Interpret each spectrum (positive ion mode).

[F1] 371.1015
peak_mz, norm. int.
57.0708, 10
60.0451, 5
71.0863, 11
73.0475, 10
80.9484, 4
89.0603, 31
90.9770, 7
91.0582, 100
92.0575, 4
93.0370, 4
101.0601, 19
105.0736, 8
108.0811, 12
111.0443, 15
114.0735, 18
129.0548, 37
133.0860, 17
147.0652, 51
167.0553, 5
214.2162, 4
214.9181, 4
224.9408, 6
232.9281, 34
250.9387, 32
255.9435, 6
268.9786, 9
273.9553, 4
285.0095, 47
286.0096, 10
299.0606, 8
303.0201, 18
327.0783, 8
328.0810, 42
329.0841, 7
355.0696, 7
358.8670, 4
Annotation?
Fragments with one fitting formula: 108.0811 C7H10N+, 101.0601 C5H9O2+, 89.0603 C4H9O2+, 71.0863 C5H11+, 60.0451 C2H6NO+, 57.0708 C4H9+. tR 202 s.

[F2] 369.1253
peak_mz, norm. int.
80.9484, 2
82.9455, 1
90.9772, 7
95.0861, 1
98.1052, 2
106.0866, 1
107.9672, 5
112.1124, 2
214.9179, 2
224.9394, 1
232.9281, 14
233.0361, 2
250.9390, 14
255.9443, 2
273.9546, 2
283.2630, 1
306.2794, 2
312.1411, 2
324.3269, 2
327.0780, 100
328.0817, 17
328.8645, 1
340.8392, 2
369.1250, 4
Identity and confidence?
[M+H]+ of C21H21O4P; probably 2-Isopropylphenyl diphenyl phosphate, CC(C)c1ccccc1OP(=O)(Oc1ccccc1)Oc1ccccc1 or a near isomer. Confidence 0.73. tR 220 s.
Peak formulas, by exact mass: 369.1250: C21H22O4P+ (precursor) | 327.0780: C18H16O4P+ loss of C3H6
Candidates for C21H21O4P [M+H]+, with the chance of each: 2-Isopropylphenyl diphenyl phosphate, CC(C)c1ccccc1OP(=O)(Oc1ccccc1)Oc1ccccc1, p=0.26 | diphenyl (4-propan-2-ylphenyl) phosphate, CC(C)c1ccc(OP(=O)(Oc2ccccc2)Oc2ccccc2)cc1, p=0.09 | something else, p=0.65

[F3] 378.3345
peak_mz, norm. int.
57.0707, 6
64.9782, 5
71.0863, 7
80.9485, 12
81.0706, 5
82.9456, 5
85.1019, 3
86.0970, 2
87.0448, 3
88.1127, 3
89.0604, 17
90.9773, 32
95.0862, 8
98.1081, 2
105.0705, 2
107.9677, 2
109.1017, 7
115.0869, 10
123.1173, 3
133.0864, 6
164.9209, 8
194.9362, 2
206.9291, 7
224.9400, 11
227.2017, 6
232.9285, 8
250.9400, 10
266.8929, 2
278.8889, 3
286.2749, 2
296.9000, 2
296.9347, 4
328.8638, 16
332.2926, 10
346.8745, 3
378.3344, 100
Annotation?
Tentative composition C22H45NNaO2+. Another ion of the same compound would help confirm this. tR 300 s.

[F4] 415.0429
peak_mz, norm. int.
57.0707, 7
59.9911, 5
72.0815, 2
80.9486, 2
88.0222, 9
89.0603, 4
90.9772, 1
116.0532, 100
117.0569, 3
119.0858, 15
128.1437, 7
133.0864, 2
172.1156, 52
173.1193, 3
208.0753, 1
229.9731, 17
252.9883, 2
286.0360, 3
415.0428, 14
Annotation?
Fragments with one fitting formula: 128.1437 C8H18N+, 119.0858 C9H11+, 57.0707 C4H9+. tR 266 s.

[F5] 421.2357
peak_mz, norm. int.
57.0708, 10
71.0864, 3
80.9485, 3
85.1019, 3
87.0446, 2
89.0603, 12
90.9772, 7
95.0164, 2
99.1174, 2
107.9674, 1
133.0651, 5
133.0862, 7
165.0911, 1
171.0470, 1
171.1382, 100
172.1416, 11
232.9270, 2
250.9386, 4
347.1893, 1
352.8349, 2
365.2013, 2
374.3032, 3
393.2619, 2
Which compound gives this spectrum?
C22H38KO5+; most likely C22H38O5 as [M+K]+. No structure assigned. Another ion of the same compound would help confirm this. Confidence 0.81. tR 225 s.
Peak formulas, by exact mass: 171.1382: C10H19O2+ | 133.0651: C9H9O+ | 57.0708: C4H9+

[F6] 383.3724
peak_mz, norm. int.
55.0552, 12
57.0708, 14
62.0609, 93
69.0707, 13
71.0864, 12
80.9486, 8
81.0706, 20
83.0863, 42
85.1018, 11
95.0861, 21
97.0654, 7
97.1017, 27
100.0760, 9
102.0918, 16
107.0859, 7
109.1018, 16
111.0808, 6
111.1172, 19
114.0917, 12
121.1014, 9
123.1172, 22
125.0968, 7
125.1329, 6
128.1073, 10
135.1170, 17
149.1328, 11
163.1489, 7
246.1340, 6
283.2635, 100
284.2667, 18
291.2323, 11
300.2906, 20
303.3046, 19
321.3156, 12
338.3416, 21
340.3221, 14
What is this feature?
Fragments with one fitting formula: 163.1489 C12H19+, 149.1328 C11H17+, 135.1170 C10H15+, 125.1329 C9H17+, 125.0968 C8H13O+, 121.1014 C9H13+, 114.0917 C6H12NO+, 111.1172 C8H15+, 111.0808 C7H11O+, 109.1018 C8H13+, 107.0859 C8H11+, 102.0918 C5H12NO+, 100.0760 C5H10NO+, 97.1017 C7H13+, 97.0654 C6H9O+, 95.0861 C7H11+, 85.1018 C6H13+, 83.0863 C6H11+, 81.0706 C6H9+, 71.0864 C5H11+, 69.0707 C5H9+, 62.0609 C2H8NO+, 57.0708 C4H9+, 55.0552 C4H7+. tR 247 s.

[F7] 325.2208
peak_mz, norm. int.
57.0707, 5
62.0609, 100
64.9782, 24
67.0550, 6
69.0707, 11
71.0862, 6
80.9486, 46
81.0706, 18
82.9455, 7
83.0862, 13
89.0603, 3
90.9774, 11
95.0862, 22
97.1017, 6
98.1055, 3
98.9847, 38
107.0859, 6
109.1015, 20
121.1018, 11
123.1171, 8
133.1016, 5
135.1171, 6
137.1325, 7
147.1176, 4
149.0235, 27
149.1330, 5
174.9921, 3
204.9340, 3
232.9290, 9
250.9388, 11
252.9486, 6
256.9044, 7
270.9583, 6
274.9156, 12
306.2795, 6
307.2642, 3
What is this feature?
Fragments with one fitting formula: 149.1330 C11H17+, 137.1325 C10H17+, 135.1171 C10H15+, 121.1018 C9H13+, 109.1015 C8H13+, 107.0859 C8H11+, 97.1017 C7H13+, 95.0862 C7H11+, 83.0862 C6H11+, 81.0706 C6H9+, 71.0862 C5H11+, 69.0707 C5H9+, 67.0550 C5H7+, 62.0609 C2H8NO+, 57.0707 C4H9+. tR 242 s.

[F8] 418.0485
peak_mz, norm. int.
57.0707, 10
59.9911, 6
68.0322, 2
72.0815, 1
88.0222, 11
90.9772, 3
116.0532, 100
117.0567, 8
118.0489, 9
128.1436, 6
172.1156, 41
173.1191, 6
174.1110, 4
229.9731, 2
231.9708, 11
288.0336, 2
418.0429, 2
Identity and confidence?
Fragments with one fitting formula: 128.1436 C8H18N+, 57.0707 C4H9+. tR 258 s.

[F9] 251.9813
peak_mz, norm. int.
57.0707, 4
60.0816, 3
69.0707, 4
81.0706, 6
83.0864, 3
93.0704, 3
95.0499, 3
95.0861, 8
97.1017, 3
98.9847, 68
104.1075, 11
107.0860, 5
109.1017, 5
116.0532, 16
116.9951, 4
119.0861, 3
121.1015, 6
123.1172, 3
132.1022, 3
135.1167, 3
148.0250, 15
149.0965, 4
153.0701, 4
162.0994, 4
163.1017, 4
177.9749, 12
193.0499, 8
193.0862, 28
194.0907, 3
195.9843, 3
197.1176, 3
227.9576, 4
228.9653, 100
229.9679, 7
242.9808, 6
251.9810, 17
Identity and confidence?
No annotation. tR 259 s.

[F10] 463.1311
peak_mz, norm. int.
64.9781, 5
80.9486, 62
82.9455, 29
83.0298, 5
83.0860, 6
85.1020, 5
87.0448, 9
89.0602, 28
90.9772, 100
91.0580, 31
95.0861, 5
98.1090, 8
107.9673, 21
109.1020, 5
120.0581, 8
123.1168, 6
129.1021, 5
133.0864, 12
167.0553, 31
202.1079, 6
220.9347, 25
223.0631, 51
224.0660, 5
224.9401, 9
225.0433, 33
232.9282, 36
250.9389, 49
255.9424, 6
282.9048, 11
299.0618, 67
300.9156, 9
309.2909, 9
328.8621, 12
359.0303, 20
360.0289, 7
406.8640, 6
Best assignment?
Fragments with one fitting formula: 133.0864 C6H13O3+, 109.1020 C8H13+, 95.0861 C7H11+, 89.0602 C4H9O2+, 87.0448 C4H7O2+, 85.1020 C6H13+, 83.0860 C6H11+. tR 201 s.

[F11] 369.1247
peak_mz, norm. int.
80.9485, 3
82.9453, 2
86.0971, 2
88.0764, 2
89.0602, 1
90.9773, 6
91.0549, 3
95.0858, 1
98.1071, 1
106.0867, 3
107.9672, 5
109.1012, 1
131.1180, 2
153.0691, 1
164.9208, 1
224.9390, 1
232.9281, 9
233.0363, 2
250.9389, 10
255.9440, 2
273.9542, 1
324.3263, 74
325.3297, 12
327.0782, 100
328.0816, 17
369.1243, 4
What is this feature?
[M+H]+ of C21H21O4P; probably 2-Isopropylphenyl diphenyl phosphate, CC(C)c1ccccc1OP(=O)(Oc1ccccc1)Oc1ccccc1 or a near isomer. tR 281 s.

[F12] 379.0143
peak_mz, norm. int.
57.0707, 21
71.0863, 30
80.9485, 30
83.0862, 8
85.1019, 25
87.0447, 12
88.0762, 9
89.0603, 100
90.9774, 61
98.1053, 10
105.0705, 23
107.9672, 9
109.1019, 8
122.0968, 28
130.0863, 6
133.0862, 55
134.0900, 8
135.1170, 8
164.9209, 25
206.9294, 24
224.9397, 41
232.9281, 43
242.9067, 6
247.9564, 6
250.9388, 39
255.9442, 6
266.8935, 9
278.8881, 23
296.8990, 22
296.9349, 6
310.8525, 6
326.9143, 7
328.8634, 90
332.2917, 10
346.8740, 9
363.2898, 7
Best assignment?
Reads as inorganic or metal-containing ion. Confidence 0.80. tR 229 s.

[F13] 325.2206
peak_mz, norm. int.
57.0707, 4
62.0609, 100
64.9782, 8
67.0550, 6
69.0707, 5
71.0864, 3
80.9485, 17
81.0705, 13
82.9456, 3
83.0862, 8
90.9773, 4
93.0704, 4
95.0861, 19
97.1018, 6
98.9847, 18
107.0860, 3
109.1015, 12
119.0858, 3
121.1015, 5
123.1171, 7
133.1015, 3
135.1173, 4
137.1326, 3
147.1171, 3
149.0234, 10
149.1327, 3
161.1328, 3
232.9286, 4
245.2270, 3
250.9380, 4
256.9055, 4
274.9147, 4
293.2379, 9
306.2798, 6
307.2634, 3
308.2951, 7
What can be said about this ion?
Fragments with one fitting formula: 121.1015 C9H13+, 109.1015 C8H13+, 97.1018 C7H13+, 95.0861 C7H11+, 83.0862 C6H11+, 81.0705 C6H9+, 69.0707 C5H9+, 67.0550 C5H7+, 62.0609 C2H8NO+. tR 217 s.

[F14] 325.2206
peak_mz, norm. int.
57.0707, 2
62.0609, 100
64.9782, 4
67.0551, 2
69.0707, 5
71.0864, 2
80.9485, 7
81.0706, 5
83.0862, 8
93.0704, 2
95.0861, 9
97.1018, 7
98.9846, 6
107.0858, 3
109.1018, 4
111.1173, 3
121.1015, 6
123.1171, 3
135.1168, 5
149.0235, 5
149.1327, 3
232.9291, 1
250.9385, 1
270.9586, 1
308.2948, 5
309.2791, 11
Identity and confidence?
Fragments with one fitting formula: 135.1168 C10H15+, 121.1015 C9H13+, 97.1018 C7H13+, 95.0861 C7H11+, 83.0862 C6H11+, 81.0706 C6H9+, 62.0609 C2H8NO+. tR 301 s.

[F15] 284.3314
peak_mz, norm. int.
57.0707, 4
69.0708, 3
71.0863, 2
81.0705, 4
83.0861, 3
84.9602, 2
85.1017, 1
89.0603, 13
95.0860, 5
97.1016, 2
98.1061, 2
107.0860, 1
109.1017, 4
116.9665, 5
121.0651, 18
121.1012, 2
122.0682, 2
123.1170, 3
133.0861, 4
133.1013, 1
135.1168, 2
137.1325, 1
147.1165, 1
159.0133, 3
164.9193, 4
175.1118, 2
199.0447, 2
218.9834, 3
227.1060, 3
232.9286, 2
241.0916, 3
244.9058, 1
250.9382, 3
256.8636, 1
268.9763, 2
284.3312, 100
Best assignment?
Fragments with one fitting formula: 85.1017 C6H13+, 83.0861 C6H11+, 81.0705 C6H9+, 71.0863 C5H11+, 69.0708 C5H9+, 57.0707 C4H9+. tR 201 s.

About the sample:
Organism or sample type: Mus musculus
Acquired on: Q Exactive Plus
Study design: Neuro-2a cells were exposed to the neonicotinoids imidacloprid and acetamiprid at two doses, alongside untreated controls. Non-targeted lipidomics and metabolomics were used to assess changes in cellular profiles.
Treatment: imidacloprid
Material: cells
Strain: Neuro-2a
Project: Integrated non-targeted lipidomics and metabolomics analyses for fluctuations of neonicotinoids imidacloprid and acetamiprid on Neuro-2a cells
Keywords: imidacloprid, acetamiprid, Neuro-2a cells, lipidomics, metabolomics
